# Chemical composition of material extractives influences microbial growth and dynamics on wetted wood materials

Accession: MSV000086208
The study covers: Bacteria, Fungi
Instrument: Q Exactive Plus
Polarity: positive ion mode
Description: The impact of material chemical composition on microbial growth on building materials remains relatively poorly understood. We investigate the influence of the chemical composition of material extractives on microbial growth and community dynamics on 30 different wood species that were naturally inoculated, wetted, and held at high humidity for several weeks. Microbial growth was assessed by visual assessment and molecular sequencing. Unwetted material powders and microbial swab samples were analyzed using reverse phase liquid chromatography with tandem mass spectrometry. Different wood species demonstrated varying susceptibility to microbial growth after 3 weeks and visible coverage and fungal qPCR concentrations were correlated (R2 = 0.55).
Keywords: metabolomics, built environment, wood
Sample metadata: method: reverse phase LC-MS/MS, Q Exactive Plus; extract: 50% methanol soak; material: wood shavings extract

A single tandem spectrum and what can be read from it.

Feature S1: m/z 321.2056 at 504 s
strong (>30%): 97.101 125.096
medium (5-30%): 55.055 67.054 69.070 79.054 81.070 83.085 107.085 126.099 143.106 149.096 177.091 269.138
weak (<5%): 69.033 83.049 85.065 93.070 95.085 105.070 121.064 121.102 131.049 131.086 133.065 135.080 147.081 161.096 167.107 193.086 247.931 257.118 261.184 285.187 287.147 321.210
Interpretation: Likely formula C19H28O4 ([M+H]+, ion C19H29O4+). Confidence 0.72.
Peak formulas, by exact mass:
- 55.055: C4H7+
- 67.054: C5H7+
- 69.070: C5H9+
- 79.054: C6H7+
- 81.070: C6H9+
- 83.085: C6H11+
- 93.070: C7H9+
- 95.085: C7H11+
- 97.101: C7H13+
- 107.085: C8H11+
- 125.096: C8H13O+
- 131.086: C10H11+
- 143.106: C8H15O2+
- 149.096: C10H13O+
- 167.107: C10H15O2+
- 177.091: C11H13O2+
